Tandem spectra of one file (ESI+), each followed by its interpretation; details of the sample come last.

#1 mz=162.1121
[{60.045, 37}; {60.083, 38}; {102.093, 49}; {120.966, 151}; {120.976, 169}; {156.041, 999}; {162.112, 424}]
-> Best ion formula, uncertain: C7H16NO3+. This scan alone may not settle the call. Much of the strong signal is not assigned to this ion. RT = 22 s

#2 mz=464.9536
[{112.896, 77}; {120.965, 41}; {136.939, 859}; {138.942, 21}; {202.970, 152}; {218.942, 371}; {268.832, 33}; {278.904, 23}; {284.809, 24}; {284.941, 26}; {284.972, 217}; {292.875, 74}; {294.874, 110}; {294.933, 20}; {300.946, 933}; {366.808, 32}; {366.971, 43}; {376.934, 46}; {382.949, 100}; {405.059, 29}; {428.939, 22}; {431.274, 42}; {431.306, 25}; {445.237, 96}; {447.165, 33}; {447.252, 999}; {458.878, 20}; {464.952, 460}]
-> Likely inorganic or metal-containing ion. RT = 25 s

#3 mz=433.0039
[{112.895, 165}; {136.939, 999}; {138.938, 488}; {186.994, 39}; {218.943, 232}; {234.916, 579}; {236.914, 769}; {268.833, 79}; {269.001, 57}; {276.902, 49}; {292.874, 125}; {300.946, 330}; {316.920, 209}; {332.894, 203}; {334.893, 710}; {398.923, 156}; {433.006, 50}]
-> Likely inorganic or metal-containing ion. RT = 23 s

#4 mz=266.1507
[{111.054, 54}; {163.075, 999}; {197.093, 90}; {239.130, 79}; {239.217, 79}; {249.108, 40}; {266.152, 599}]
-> Tentative formulas, best first: C13H20N3O3+ 0.24. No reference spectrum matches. RT = 32 s

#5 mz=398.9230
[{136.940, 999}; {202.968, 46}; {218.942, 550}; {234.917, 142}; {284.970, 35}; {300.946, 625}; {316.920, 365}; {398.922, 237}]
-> Likely inorganic or metal-containing ion. RT = 23 s

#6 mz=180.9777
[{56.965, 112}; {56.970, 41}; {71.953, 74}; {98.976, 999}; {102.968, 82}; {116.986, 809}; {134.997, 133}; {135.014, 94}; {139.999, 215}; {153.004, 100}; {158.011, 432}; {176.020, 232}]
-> Probably not a sample metabolite as such: calcium adduct ion, CaC4H6O4Na+. RT = 9 s

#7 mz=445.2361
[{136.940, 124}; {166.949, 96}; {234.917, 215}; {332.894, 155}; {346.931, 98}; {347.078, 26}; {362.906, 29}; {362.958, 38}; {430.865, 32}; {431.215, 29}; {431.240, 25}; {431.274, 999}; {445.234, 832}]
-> Best ion formula, uncertain: C24H38KO5+. This ion alone may not settle the call. Much of the strong signal is not assigned to this ion. RT = 24 s

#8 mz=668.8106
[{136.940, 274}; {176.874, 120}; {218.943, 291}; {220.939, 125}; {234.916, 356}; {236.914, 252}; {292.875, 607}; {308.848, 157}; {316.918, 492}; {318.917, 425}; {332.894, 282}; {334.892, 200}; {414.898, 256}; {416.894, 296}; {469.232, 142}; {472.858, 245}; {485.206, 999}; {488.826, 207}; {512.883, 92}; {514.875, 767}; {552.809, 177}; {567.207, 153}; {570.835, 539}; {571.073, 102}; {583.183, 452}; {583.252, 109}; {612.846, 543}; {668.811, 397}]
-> Likely inorganic or metal-containing ion. This scan alone may not settle the call. RT = 26 s

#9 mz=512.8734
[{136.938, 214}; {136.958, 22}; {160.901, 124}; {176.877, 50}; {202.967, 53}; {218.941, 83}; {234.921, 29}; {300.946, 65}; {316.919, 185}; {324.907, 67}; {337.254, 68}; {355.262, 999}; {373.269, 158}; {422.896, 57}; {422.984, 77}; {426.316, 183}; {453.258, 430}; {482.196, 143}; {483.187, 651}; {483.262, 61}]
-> Likely inorganic or metal-containing ion. This scan alone may not settle the call. RT = 28 s

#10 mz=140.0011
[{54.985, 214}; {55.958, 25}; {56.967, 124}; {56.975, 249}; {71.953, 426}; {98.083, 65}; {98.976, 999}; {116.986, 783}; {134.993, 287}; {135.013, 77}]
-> Likely inorganic or metal-containing ion. RT = 9 s

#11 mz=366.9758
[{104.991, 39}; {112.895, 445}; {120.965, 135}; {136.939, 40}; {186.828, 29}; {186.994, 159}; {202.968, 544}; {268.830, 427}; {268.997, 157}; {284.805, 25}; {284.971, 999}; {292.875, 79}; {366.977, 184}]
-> Likely inorganic or metal-containing ion. RT = 23 s

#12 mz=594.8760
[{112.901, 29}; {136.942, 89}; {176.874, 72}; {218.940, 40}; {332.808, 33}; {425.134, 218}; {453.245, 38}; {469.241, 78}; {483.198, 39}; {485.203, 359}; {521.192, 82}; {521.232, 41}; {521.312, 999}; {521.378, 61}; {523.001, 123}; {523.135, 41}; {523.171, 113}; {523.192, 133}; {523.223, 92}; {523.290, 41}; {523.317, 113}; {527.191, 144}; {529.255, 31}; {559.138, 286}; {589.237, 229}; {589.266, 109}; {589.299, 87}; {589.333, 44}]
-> Likely inorganic or metal-containing ion. This scan alone may not settle the call. RT = 29 s

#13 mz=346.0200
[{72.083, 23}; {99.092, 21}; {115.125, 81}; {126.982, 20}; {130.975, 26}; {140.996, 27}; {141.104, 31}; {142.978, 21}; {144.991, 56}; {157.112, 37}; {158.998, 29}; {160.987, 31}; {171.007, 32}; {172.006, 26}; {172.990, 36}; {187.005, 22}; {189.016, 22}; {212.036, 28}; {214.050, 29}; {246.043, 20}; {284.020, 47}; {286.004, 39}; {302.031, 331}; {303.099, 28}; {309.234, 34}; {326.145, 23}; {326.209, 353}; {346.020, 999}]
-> Neutral losses: CO2 to 302.031. Small ions: 141.104 C7H13N2O+, 99.092 C5H11N2+. No formula scored well. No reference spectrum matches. RT = 33 s

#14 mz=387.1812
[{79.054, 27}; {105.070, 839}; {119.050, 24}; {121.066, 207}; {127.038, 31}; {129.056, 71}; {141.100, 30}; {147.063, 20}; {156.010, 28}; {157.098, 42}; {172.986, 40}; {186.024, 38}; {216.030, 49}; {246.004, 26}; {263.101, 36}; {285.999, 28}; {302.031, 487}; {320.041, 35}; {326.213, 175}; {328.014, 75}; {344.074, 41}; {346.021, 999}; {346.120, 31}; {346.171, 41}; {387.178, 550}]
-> Best ion formula, uncertain: C22H27O6+. This scan alone may not settle the call. Much of the strong signal is not assigned to this ion. RT = 33 s

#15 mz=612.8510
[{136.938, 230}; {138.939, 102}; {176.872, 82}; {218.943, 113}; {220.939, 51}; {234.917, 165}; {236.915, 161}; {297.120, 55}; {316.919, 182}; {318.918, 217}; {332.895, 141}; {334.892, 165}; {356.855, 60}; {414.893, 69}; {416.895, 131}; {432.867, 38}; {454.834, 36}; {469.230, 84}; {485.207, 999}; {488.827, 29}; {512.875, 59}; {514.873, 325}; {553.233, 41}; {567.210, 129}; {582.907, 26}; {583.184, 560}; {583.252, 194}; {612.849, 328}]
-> Likely inorganic or metal-containing ion. This scan alone may not settle the call. RT = 26 s

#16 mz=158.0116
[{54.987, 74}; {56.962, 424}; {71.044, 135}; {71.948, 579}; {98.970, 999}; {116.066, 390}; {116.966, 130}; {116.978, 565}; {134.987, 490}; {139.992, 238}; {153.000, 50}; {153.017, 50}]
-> Likely inorganic or metal-containing ion. RT = 6 s

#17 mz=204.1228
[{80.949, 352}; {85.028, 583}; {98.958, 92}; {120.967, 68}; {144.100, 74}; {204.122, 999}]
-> Composition C9H18NO4+; not identified further. RT = 22 s

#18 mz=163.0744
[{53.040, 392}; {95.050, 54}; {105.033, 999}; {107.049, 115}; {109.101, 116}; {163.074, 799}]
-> Best ion formula, uncertain: C10H11O2+. RT = 32 s.
Possible structures for C10H10O2 [M+H]+ (probability): Benzoylacetone, CC(=O)CC(=O)c1ccccc1: 0.30 | not listed: 0.70
Peak assignments: 53.040 C4H5+ loss of C6H6O2 | 95.050 C6H7O+ loss of C4H4O | 105.033 C7H5O+ loss of C3H6O | 107.049 C7H7O+ loss of C3H4O | 163.074 precursor

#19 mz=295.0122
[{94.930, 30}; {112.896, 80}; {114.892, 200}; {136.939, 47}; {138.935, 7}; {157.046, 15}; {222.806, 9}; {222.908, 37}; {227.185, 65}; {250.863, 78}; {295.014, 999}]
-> Likely inorganic or metal-containing ion. RT = 27 s

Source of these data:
Source: Mus musculus
Preparation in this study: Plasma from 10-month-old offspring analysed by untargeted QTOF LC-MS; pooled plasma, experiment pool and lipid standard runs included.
Sample: time: 10 months; treatment: maternal Mediterranean high-fat diet, no BPA; material: plasma
Study: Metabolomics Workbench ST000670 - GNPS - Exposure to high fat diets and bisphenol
